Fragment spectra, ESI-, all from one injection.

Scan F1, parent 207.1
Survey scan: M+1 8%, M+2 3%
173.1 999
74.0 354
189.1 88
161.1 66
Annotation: Tentative composition C10H11N2OS-. May be an in-source fragment. Elutes at 2429 s. Collision energy 35.

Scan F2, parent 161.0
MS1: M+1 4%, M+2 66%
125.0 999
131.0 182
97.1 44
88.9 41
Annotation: The ion is C6H3Cl2O-. May be an in-source fragment. Elutes at 2435 s. Collision energy 35.

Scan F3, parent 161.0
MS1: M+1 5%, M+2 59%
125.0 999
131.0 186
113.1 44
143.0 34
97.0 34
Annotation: Tentative composition C6H3Cl2O-. May be an in-source fragment. Elutes at 2430 s. Collision energy 35.

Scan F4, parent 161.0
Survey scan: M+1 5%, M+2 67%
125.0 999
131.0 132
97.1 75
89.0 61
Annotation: Tentative composition C6H3Cl2O-. May be an in-source fragment. Elutes at 2432 s. Collision energy 35.

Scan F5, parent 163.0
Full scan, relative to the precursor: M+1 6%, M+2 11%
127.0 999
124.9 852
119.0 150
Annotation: Likely inorganic or metal-containing ion. Elutes at 2432 s. Collision energy 35.

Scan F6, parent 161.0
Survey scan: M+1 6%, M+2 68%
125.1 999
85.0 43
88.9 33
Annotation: Tentative composition C6H3Cl2O-. This scan alone may not settle the call. Elutes at 2437 s. Collision energy 35.

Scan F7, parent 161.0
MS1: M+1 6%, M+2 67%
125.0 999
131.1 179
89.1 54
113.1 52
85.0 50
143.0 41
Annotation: Tentative composition C6H3Cl2O-. This scan alone may not settle the call. Elutes at 2439 s. Collision energy 35.

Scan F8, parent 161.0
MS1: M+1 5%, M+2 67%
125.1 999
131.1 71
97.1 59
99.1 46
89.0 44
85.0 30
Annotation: Tentative composition C6H3Cl2O-. May be an in-source fragment. Elutes at 2433 s. Collision energy 35.

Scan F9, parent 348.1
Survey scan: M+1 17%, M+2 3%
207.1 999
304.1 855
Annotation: Tentative composition C16H18N3O4S-. This scan alone may not settle the call. Elutes at 2435 s. Collision energy 35.

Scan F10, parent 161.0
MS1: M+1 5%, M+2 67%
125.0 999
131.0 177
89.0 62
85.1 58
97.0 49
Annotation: Tentative composition C6H3Cl2O-. This scan alone may not settle the call. Elutes at 2441 s. Collision energy 35.

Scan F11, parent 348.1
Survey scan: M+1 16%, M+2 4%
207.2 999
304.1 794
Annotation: Tentative composition C16H18N3O4S-. This scan alone may not settle the call. Elutes at 2433 s. Collision energy 35.

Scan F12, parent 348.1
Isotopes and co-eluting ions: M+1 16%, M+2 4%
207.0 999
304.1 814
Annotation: [M-H]- of C16H19N3O4S; a weak lead is Ampicillin, CC1(C)SC2C(NC(=O)C(N)c3ccccc3)C(=O)N2C1C(=O)O or something close to it. This scan alone may not settle the call. Elutes at 2436 s. Collision energy 35.
Chance of each structure for C16H19N3O4S [M-H]-: Ampicillin, CC1(C)SC2C(NC(=O)C(N)c3ccccc3)C(=O)N2C1C(=O)O, p=68%; Penicillin T, CC1(C)SC2C(NC(=O)Cc3ccc(N)cc3)C(=O)N2C1C(=O)O, p=3%; none of these, p=29%

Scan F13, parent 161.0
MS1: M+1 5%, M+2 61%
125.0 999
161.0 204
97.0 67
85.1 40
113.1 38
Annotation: Tentative composition C6H3Cl2O-. May be an in-source fragment. Elutes at 2426 s. Collision energy 35.

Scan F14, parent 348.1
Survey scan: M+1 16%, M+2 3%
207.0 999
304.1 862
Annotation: [M-H]- of C16H19N3O4S; a weak lead is Ampicillin, CC1(C)SC2C(NC(=O)C(N)c3ccccc3)C(=O)N2C1C(=O)O or something close to it. This scan alone may not settle the call. Elutes at 2428 s. Collision energy 35.
Chance of each structure for C16H19N3O4S [M-H]-: Ampicillin, CC1(C)SC2C(NC(=O)C(N)c3ccccc3)C(=O)N2C1C(=O)O, p=56%; CC1(C)SC2CN(NC(=O)Cc3ccccc3)C(=O)N2C1C(=O)O, p=6%; Penicillin T, CC1(C)SC2C(NC(=O)Cc3ccc(N)cc3)C(=O)N2C1C(=O)O, p=6%; cephradine, CC1=C(C(=O)O)N2C(=O)C(NC(=O)C(N)C3=CCC=CC3)C2SC1, p=4%; none of these, p=28%

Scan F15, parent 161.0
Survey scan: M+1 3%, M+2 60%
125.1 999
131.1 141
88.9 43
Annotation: Tentative composition C6H3Cl2O-. May be an in-source fragment. Elutes at 2428 s. Collision energy 35.

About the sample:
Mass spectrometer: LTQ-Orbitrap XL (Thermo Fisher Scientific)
Run details: blank injection
Data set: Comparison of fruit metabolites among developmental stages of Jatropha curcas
